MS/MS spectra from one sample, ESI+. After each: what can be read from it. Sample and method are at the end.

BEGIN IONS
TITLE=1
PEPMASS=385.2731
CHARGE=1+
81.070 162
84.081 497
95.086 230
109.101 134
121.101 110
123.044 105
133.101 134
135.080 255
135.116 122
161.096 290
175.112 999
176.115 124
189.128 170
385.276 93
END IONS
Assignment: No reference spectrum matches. No formula scored well. By mass alone: 135.116 C10H15+, 133.101 C10H13+, 121.101 C9H13+, 109.101 C8H13+, 95.086 C7H11+, 84.081 C5H10N+, 81.070 C6H9+. Possible markers: 84.081 (lysine or pipecolate immonium). Retention time: 5.1 min.

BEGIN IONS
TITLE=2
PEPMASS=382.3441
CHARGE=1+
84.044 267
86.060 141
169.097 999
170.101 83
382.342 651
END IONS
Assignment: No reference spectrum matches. Tentative formulas, best first: C22H44N3O2+ (score 0.61, explains 89%). If right, neutral C22H43N3O2, [M+H]+. Assuming C22H44N3O2+: fragment formulas: 169.097 C8H13N2O2+, 86.060 C4H8NO+, 84.044 C4H6NO+. Retention time: 4.7 min.

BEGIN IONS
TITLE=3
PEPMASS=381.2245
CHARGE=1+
69.070 11 C5H9+
81.070 14 C6H9+
93.070 14 C7H9+
95.085 41 C7H11+
102.091 47
104.107 16
107.085 15 C8H11+
109.101 46 C8H13+
119.085 15 C9H11+
121.101 16 C9H13+
147.116 12 C11H15+
163.148 16 C12H19+
229.033 11
381.224 999 C19H34NaO6+ (precursor)
END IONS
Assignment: Ion formula probably C19H34NaO6+. Another ion of the same compound would help confirm this. Retention time: 4.6 min.

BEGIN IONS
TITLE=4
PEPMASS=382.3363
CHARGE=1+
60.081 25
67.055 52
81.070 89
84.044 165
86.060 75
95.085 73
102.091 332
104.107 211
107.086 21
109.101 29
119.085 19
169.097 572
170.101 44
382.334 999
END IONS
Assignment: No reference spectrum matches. No formula scored well. By mass alone: 109.101 C8H13+, 104.107 C5H14NO+, 95.085 C7H11+, 86.060 C4H8NO+, 84.044 C4H6NO+, 81.070 C6H9+, 67.055 C5H7+. Possible markers: 104.107 (choline), 84.044 (glutamate or glutamine fragment). Retention time: 4.7 min.

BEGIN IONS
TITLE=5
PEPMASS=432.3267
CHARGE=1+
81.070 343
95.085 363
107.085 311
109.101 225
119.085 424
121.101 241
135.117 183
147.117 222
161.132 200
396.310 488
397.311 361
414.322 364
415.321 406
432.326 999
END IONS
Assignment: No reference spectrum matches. No formula scored well. By mass alone: 161.132 C12H17+, 147.117 C11H15+, 135.117 C10H15+, 121.101 C9H13+, 119.085 C9H11+, 109.101 C8H13+, 107.085 C8H11+, 95.085 C7H11+, 81.070 C6H9+. Retention time: 4.9 min.

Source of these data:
Organism or sample type: Mus musculus
Acquired on: Q Exactive
Method: C18 UHPLC, Q Exactive, positive mode
Strain: C57BL/6N
Material: feces
Study: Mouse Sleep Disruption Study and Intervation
